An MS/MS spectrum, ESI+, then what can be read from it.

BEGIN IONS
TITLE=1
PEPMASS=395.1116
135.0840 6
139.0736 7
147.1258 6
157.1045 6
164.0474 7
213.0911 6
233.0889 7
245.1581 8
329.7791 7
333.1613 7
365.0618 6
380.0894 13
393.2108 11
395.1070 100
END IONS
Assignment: Ion formula probably C20H20NaO7+. RT = 4.4 min

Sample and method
Organism: Homo sapiens
Mass spectrometer: maXis
Material: skin swab
Title: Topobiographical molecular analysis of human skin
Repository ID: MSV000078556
